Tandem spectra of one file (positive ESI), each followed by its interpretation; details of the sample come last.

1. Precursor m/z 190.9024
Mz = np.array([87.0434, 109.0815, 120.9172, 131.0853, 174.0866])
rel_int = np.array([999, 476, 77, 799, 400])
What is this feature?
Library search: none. Formula: undetermined. Eluted at 9.3 min.

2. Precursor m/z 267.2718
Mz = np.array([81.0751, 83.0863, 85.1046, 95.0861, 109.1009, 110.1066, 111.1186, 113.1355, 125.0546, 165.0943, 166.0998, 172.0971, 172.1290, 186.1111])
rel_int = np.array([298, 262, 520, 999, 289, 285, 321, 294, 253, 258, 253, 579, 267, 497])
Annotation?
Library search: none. Formula: undetermined. Eluted at 8.4 min.

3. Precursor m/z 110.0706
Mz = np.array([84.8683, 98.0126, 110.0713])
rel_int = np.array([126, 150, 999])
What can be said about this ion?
Ion formula probably C5H8N3+. This scan alone may not settle the call. Eluted at 9.2 min.

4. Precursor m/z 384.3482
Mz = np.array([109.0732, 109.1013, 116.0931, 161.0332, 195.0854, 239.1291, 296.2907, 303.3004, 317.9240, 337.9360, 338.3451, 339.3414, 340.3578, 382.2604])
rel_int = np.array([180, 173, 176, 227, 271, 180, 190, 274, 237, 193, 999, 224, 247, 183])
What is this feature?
Ion formula C23H46NO3+; adduct and structure open. Some main peaks are unassigned, so the spectrum may be mixed. Eluted at 8.5 min.

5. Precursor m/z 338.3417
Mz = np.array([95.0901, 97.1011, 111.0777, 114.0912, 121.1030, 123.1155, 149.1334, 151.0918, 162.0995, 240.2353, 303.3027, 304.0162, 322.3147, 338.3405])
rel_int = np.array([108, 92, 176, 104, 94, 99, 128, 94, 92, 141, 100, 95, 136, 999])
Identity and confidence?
Ion formula C22H44NO+; adduct and structure open. This scan alone may not settle the call. Eluted at 8.6 min.

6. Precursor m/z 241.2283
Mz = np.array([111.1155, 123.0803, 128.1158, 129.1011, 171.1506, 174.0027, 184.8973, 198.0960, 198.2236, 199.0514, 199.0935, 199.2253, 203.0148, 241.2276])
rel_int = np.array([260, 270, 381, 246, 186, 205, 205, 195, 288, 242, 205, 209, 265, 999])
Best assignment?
Ion formula probably C14H29N2O+. This scan alone may not settle the call. Eluted at 9.4 min.

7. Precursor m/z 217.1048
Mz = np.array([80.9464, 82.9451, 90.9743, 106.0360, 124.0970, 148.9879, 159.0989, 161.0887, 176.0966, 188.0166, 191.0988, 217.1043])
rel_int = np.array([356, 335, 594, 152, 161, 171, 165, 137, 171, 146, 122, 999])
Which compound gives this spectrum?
Likely inorganic or metal-containing ion. This scan alone may not settle the call. Eluted at 9.5 min.

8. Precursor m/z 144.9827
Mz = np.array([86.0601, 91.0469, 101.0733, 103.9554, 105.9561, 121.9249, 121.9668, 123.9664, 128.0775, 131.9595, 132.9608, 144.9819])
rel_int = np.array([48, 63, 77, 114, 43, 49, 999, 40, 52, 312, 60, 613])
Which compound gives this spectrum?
Likely inorganic or metal-containing ion. Eluted at 9.1 min.

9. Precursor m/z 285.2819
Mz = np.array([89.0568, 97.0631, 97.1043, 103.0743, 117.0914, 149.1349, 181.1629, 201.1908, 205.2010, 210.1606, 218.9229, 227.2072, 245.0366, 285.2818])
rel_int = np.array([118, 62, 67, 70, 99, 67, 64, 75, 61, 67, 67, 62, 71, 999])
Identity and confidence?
Ion formula probably C18H37O2+. This scan alone may not settle the call. Eluted at 8.4 min.

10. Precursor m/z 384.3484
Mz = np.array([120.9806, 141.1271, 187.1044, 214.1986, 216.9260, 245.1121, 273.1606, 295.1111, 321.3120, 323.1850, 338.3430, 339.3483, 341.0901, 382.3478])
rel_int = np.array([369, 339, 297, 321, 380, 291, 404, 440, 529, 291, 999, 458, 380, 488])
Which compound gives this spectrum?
Ion formula C23H46NO3+; adduct and structure open. Some main peaks are unassigned, so the spectrum may be mixed. Eluted at 9.3 min.

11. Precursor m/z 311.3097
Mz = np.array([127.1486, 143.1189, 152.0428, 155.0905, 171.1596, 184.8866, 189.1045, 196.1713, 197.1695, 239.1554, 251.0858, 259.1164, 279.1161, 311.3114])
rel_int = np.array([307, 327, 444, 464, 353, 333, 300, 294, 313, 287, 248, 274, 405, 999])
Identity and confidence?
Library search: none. Formula: undetermined. Eluted at 8.4 min.

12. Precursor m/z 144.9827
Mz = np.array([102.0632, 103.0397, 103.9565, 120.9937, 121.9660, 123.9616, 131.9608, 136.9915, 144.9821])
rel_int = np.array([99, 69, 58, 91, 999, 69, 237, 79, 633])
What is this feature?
Likely inorganic or metal-containing ion. Eluted at 8.5 min.

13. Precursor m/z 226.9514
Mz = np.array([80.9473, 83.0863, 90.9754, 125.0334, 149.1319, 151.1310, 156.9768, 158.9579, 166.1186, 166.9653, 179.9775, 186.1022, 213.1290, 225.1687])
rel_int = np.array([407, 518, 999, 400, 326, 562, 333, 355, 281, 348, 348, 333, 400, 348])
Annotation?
Likely inorganic or metal-containing ion. This scan alone may not settle the call. Eluted at 9.0 min.

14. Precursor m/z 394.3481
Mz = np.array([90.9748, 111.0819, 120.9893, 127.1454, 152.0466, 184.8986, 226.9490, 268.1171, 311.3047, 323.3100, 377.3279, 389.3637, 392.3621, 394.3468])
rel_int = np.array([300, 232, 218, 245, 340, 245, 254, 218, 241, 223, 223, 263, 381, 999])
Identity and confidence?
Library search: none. Formula: undetermined. Low-mass fragments fit 111.0819 C7H11O+. Eluted at 9.1 min.

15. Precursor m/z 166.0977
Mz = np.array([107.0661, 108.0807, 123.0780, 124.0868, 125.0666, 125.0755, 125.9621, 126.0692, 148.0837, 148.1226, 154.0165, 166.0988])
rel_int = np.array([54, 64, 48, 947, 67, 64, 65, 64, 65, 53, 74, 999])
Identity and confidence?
Ion C8H12N3O+, likely [M+H]+ of C8H11N3O; structure open. Eluted at 8.7 min.
Peaks:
  108.0807 C7H10N+ (loss of CH2N2O)
  124.0868 C6H10N3+ (loss of C2H2O)
  166.0988 C8H12N3O+ (precursor)
Candidates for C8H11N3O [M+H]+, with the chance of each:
  0.04 CC(=O)Nc1ccc(C)c(N)n1 (in silico)
  0.04 CC(=O)Nc1nc(N)ccc1C (in silico)
  0.04 CC(=O)Nc1cc(C)cc(N)n1 (in silico)
  0.88 not listed

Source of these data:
Organism or sample type: Pan troglodytes
Acquired on: maXis
Preparation in this study: Skin swabs extracted; C18 reversed-phase LC-MS/MS, positive mode, maXis qTOF.
Method: C18 reversed-phase, positive mode, maXis
Material: skin swab
Title: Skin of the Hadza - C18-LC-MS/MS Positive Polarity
Tags: food, honey, plants, environment
MassIVE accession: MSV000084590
